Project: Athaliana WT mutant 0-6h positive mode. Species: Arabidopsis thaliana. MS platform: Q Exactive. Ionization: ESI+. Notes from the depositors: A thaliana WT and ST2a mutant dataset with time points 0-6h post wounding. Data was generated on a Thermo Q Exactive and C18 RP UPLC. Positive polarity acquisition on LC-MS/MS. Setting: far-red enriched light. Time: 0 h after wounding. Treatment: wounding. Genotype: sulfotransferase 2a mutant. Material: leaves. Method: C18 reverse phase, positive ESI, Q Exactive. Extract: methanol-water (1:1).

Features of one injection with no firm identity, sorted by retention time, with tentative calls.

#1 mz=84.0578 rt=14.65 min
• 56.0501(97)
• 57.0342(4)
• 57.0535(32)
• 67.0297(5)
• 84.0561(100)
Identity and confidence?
Likely formula C3H5N3 ([M+H]+, ion C3H6N3+).

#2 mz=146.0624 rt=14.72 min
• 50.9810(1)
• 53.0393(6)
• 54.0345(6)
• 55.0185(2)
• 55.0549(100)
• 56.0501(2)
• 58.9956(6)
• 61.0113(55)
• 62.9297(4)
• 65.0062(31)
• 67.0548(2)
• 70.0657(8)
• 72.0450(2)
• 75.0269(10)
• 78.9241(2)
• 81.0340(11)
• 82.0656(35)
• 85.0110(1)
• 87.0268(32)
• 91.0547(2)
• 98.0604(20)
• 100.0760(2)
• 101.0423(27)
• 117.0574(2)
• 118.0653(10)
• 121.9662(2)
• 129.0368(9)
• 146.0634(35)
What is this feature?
Tentatively 5-methylsulfinylpentyl nitrile, C[S+]([O-])CCCCC#N (C6H11NOS, [M+H]+). Class: Sulfoxides.
Possible structures for C6H11NOS [M+H]+ (probability): 5-methylsulfinylpentyl nitrile, C[S+]([O-])CCCCC#N: 0.66; not listed: 0.34
Assigned peaks: 53.0393: C4H5+ (loss of C2H7NOS); 54.0345: C3H4N+ (loss of C3H8OS); 55.0549: C4H7+ (loss of C2H5NOS); 58.9956: C2H3S+ (loss of C4H9NO); 61.0113: C2H5S+ (loss of C4H7NO); 65.0062: CH5OS+ (loss of C5H7N); 70.0657: C4H8N+ (loss of C2H4OS); 75.0269: C3H7S+ (loss of C3H5NO); 81.0340: C5H5O+ (loss of CH7NS); 82.0656: C5H8N+ (loss of CH4OS); 87.0268: C4H7S+ (loss of C2H5NO); 98.0604: C5H8NO+ (loss of CH4S); 101.0423: C5H9S+ (loss of CH3NO); 129.0368: C6H9OS+ (loss of NH3); 146.0634: precursor

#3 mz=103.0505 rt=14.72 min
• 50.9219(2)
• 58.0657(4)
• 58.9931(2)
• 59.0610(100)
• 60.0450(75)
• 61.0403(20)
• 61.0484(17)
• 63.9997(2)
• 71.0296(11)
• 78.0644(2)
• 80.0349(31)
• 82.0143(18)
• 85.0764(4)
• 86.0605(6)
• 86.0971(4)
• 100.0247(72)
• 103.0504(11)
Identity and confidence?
Likely formula C3H6N2O2 ([M+H]+, ion C3H7N2O2+).
Possible structures for C3H6N2O2 [M+H]+ (probability): Cycloserine, NC1CONC1=O: 0.35; 3-Amino-2-oxazolidone, NN1CCOC1=O: 0.05; not listed: 0.60
Assigned peaks: 59.0610: C2H7N2+ (loss of CO2); 60.0450: C2H6NO+ (loss of HNCO); 103.0504: precursor

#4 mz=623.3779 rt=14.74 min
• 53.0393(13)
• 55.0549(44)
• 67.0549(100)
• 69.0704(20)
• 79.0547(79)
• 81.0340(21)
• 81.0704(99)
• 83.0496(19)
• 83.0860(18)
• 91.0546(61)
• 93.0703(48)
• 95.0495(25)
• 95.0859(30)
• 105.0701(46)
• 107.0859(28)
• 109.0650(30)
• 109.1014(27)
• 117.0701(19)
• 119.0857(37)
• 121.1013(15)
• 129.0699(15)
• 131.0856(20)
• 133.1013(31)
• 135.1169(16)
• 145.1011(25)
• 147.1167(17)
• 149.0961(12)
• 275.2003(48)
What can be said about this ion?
Tentative composition C34H55O10+.
Assigned peaks: 53.0393: C4H5+; 55.0549: C4H7+; 67.0549: C5H7+; 69.0704: C5H9+; 79.0547: C6H7+; 81.0340: C5H5O+; 81.0704: C6H9+; 83.0496: C5H7O+; 83.0860: C6H11+; 91.0546: C7H7+; 93.0703: C7H9+; 95.0495: C6H7O+; 95.0859: C7H11+; 105.0701: C8H9+; 107.0859: C8H11+; 109.0650: C7H9O+; 109.1014: C8H13+; 117.0701: C9H9+; 119.0857: C9H11+; 121.1013: C9H13+; 129.0699: C10H9+; 131.0856: C10H11+; 133.1013: C10H13+; 135.1169: C10H15+; 145.1011: C11H13+; 147.1167: C11H15+; 149.0961: C10H13O+; 275.2003: C18H27O2+

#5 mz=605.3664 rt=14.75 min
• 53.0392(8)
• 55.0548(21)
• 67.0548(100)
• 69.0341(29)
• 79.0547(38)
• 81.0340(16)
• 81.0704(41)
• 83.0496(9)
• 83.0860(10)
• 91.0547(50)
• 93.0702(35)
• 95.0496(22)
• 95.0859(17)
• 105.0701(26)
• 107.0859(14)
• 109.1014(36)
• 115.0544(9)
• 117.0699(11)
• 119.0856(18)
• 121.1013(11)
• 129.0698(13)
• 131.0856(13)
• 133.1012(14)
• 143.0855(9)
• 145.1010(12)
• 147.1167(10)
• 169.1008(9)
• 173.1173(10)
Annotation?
Tentative formulas, best first: C34H53O9+, score 0.78. Assuming C34H53O9+: fragments: 173.1173 C9H17O3+, 169.1008 C13H13+, 147.1167 C11H15+, 145.1010 C11H13+, 143.0855 C11H11+, 133.1012 C10H13+, 131.0856 C10H11+, 129.0698 C10H9+, 121.1013 C9H13+, 119.0856 C9H11+, 117.0699 C9H9+, 115.0544 C9H7+, 109.1014 C8H13+, 107.0859 C8H11+, 105.0701 C8H9+, 95.0859 C7H11+, 95.0496 C6H7O+, 93.0702 C7H9+, 91.0547 C7H7+, 83.0860 C6H11+, 83.0496 C5H7O+, 81.0704 C6H9+, 81.0340 C5H5O+, 79.0547 C6H7+, 69.0341 C4H5O+, 67.0548 C5H7+, 55.0548 C4H7+, 53.0392 C4H5+.

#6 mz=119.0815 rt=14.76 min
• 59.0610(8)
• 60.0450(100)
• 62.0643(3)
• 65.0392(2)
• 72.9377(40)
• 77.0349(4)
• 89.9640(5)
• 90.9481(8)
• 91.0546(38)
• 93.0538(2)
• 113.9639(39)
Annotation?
Tentative composition C4H11N2O2+. Some main peaks are unassigned, so the spectrum may be mixed.

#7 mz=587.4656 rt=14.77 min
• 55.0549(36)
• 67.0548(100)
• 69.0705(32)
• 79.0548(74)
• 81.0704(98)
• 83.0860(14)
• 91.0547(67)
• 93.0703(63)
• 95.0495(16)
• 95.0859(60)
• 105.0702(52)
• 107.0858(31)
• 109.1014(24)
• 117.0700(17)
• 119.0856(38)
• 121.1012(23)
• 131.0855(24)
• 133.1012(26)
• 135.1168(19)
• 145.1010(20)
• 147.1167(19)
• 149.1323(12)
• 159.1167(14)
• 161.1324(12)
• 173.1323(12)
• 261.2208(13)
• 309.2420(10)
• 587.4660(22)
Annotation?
Tentative composition C37H63O5+.
Assigned peaks: 55.0549: C4H7+; 67.0548: C5H7+; 69.0705: C5H9+; 79.0548: C6H7+; 81.0704: C6H9+; 83.0860: C6H11+; 91.0547: C7H7+; 93.0703: C7H9+; 95.0495: C6H7O+; 95.0859: C7H11+; 105.0702: C8H9+; 107.0858: C8H11+; 109.1014: C8H13+; 117.0700: C9H9+; 119.0856: C9H11+; 121.1012: C9H13+; 131.0855: C10H11+; 133.1012: C10H13+; 135.1168: C10H15+; 145.1010: C11H13+; 147.1167: C11H15+; 149.1323: C11H17+; 159.1167: C12H15+; 161.1324: C12H17+; 173.1323: C13H17+; 309.2420: C19H33O3+; 587.4660: precursor

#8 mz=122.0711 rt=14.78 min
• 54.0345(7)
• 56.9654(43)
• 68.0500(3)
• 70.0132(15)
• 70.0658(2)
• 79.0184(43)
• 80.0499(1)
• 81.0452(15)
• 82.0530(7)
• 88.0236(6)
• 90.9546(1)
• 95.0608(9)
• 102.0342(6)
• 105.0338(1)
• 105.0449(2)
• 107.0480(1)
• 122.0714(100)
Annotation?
Tentative composition C6H8N3+. Another ion of the same compound would help confirm this.

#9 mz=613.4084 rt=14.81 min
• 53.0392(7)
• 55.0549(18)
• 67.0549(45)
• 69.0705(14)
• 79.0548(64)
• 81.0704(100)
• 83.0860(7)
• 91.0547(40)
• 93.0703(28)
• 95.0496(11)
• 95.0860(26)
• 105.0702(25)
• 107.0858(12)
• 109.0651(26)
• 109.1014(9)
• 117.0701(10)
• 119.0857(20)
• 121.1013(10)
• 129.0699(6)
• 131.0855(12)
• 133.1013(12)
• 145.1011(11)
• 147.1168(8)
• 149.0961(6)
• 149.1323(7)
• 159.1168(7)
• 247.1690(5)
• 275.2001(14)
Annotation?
Tentative composition C37H57O7+. Another ion of the same compound would help confirm this.
Assigned peaks: 53.0392: C4H5+; 55.0549: C4H7+; 67.0549: C5H7+; 69.0705: C5H9+; 79.0548: C6H7+; 81.0704: C6H9+; 83.0860: C6H11+; 91.0547: C7H7+; 93.0703: C7H9+; 95.0496: C6H7O+; 95.0860: C7H11+; 105.0702: C8H9+; 107.0858: C8H11+; 109.0651: C7H9O+; 109.1014: C8H13+; 117.0701: C9H9+; 119.0857: C9H11+; 121.1013: C9H13+; 129.0699: C10H9+; 131.0855: C10H11+; 133.1013: C10H13+; 145.1011: C11H13+; 147.1168: C11H15+; 149.0961: C10H13O+; 149.1323: C11H17+; 159.1168: C12H15+; 247.1690: C16H23O2+; 275.2001: C18H27O2+

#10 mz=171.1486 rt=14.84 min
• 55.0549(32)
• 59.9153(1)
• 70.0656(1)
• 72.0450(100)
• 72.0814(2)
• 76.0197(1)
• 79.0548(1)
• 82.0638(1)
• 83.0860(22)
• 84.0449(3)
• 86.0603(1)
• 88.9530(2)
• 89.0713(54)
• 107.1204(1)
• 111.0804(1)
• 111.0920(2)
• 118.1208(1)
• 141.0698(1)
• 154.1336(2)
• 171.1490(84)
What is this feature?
Likely formula C9H18N2O ([M+H]+, ion C9H19N2O+).
Possible structures for C9H18N2O [M+H]+ (probability): 3-Cyclohexyl-1,1-dimethylurea, CN(C)C(=O)NC1CCCCC1: 0.28; not listed: 0.72
Assigned peaks: 55.0549: C4H7+ (loss of C5H12N2O); 72.0450: C3H6NO+ (loss of C6H13N); 83.0860: C6H11+ (loss of C3H8N2O); 89.0713: C3H9N2O+ (loss of C6H10); 171.1490: precursor

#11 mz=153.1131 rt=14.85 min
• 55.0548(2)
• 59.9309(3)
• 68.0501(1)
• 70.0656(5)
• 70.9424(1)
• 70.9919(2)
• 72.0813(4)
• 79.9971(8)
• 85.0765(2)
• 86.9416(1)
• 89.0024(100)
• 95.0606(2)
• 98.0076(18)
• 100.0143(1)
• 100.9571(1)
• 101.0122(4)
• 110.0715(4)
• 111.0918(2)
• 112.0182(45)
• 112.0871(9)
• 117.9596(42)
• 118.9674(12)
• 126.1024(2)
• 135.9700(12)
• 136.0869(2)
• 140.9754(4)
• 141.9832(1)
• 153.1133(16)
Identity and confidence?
Tentative composition C7H13N4+. Some main peaks are unassigned, so the spectrum may be mixed.

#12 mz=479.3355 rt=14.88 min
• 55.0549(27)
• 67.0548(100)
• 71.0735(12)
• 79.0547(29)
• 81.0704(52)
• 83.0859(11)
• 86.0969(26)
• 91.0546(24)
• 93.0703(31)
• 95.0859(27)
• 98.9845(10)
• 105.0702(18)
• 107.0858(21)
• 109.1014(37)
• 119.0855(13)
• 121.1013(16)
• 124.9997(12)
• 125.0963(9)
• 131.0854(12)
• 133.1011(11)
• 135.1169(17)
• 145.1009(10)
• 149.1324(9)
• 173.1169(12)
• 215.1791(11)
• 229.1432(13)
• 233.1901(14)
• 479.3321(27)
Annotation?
Low-mass fragments fit 149.1324 C11H17+, 145.1009 C11H13+, 135.1169 C10H15+, 133.1011 C10H13+, 131.0854 C10H11+, 125.0963 C8H13O+, 121.1013 C9H13+, 119.0855 C9H11+, 109.1014 C8H13+, 107.0858 C8H11+, 105.0702 C8H9+, 95.0859 C7H11+, 93.0703 C7H9+, 91.0546 C7H7+, 86.0969 C5H12N+, 83.0859 C6H11+, 81.0704 C6H9+, 79.0547 C6H7+, 67.0548 C5H7+, 55.0549 C4H7+. Commonly read as 91.0546 (benzyl or tropylium), 86.0969 (leucine or isoleucine immonium), though other structures fit.

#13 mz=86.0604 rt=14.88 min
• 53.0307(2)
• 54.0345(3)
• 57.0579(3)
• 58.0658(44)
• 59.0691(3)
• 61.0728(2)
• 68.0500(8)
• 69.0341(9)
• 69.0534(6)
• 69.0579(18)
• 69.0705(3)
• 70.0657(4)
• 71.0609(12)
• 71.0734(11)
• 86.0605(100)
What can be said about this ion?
Likely formula C4H7NO ([M+H]+, ion C4H8NO+).
Assigned peaks: 54.0345: C3H4N+ (loss of CH4O); 58.0658: C3H8N+ (loss of CO); 68.0500: C4H6N+ (loss of H2O); 69.0341: C4H5O+ (loss of NH3); 86.0605: precursor

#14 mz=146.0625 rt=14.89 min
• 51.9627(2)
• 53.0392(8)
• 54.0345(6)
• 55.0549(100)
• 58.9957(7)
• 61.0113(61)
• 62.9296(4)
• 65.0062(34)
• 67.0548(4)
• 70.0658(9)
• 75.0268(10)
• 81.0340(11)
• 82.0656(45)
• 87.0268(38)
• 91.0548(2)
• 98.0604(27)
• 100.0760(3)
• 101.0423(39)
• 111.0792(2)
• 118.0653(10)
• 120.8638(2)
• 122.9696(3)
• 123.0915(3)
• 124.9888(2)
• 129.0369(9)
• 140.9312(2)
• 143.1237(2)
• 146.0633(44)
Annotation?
Tentatively 5-methylsulfinylpentyl nitrile, C[S+]([O-])CCCCC#N (C6H11NOS, [M+H]+). Class: Sulfoxides.
Possible structures for C6H11NOS [M+H]+ (probability): 5-methylsulfinylpentyl nitrile, C[S+]([O-])CCCCC#N: 0.66; not listed: 0.34
Assigned peaks: 53.0392: C4H5+ (loss of C2H7NOS); 54.0345: C3H4N+ (loss of C3H8OS); 55.0549: C4H7+ (loss of C2H5NOS); 58.9957: C2H3S+ (loss of C4H9NO); 61.0113: C2H5S+ (loss of C4H7NO); 65.0062: CH5OS+ (loss of C5H7N); 70.0658: C4H8N+ (loss of C2H4OS); 75.0268: C3H7S+ (loss of C3H5NO); 81.0340: C5H5O+ (loss of CH7NS); 82.0656: C5H8N+ (loss of CH4OS); 87.0268: C4H7S+ (loss of C2H5NO); 98.0604: C5H8NO+ (loss of CH4S); 101.0423: C5H9S+ (loss of CH3NO); 129.0369: C6H9OS+ (loss of NH3); 146.0633: precursor

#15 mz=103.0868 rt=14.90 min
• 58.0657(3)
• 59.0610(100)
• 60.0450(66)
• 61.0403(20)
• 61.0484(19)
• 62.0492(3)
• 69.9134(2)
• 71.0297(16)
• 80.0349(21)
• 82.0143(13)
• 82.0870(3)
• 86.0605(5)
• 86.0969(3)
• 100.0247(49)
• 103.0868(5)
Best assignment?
Likely formula C4H10N2O ([M+H]+, ion C4H11N2O+).
Possible structures for C4H10N2O [M+H]+ (probability): 3,5-dimethyl-1,2,4-oxadiazolidine, CC1NOC(C)N1: 0.18; 2,5-dimethyl-1,3,4-oxadiazolidine, CC1NNC(C)O1: 0.07; not listed: 0.75
Assigned peaks: 59.0610: C2H7N2+ (loss of C2H4O); 60.0450: C2H6NO+ (loss of C2H5N); 86.0605: C4H8NO+ (loss of NH3); 103.0868: precursor

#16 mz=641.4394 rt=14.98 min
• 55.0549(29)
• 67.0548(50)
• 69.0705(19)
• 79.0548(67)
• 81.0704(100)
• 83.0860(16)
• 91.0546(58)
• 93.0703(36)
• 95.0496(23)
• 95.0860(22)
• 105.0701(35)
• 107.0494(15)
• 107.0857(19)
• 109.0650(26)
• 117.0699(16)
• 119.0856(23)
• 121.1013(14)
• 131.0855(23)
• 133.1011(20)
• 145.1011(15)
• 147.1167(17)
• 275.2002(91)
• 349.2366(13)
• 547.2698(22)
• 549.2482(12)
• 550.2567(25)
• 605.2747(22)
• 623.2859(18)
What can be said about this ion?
Likely formula C39H60O7 ([M+H]+, ion C39H61O7+).
Possible structures for C39H60O7 [M+H]+ (probability): CCC=CCC1C(=O)C=CC1CCCCCCCC(=O)OCC(CO)OC(=O)CCCCCCCC1C=CC(=O)C1CC=CCC (in silico): 0.13; CCC=CCC1C(=O)C=CC1CCCCCCCC(=O)OCC(O)COC(=O)CCCCCCCC1C=CC(=O)C1CC=CCC (in silico): 0.04; not listed: 0.83
Assigned peaks: 55.0549: C4H7+; 67.0548: C5H7+; 69.0705: C5H9+; 79.0548: C6H7+; 81.0704: C6H9+; 83.0860: C6H11+; 91.0546: C7H7+; 93.0703: C7H9+; 95.0496: C6H7O+; 95.0860: C7H11+; 105.0701: C8H9+; 107.0494: C7H7O+; 107.0857: C8H11+; 109.0650: C7H9O+; 117.0699: C9H9+; 119.0856: C9H11+; 121.1013: C9H13+; 131.0855: C10H11+; 133.1011: C10H13+; 145.1011: C11H13+; 147.1167: C11H15+; 275.2002: C18H27O2+

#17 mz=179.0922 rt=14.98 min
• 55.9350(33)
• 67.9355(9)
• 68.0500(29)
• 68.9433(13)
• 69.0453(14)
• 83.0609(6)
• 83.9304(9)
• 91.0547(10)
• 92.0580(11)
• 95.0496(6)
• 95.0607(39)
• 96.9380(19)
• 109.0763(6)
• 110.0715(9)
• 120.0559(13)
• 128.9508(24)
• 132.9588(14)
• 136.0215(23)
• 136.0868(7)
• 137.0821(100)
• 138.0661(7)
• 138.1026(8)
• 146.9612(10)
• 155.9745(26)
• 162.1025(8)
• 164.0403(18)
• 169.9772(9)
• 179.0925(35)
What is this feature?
Tentative composition C8H11N4O+.
Assigned peaks: 68.0500: C4H6N+ (loss of C4H5N3O); 69.0453: C3H5N2+ (loss of C5H6N2O); 83.0609: C4H7N2+ (loss of C4H4N2O); 95.0496: C6H7O+ (loss of C2H4N4); 95.0607: C5H7N2+ (loss of C3H4N2O); 109.0763: C6H9N2+ (loss of C2H2N2O); 110.0715: C5H8N3+ (loss of C3H3NO); 120.0559: C6H6N3+ (loss of C2H5NO); 136.0868: C7H10N3+ (loss of HNCO); 137.0821: C6H9N4+ (loss of C2H2O); 138.0661: C6H8N3O+ (loss of C2H3N); 179.0925: precursor

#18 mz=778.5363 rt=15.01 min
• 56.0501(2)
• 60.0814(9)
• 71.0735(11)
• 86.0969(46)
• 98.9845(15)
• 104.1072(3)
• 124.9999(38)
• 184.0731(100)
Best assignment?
Tentative composition C42H78NNaO8P+. Another ion of the same compound would help confirm this.
Assigned peaks: 60.0814: C3H10N+; 86.0969: C5H12N+

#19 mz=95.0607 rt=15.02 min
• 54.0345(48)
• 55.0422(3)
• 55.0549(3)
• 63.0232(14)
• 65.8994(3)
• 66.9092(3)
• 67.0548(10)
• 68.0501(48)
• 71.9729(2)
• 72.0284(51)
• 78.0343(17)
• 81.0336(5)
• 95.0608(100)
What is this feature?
Composition C5H7N2+; not identified further.
Assigned peaks: 54.0345: C3H4N+ (loss of C2H3N); 55.0549: C4H7+ (loss of CN2); 68.0501: C4H6N+ (loss of HCN); 78.0343: C5H4N+ (loss of NH3); 95.0608: precursor
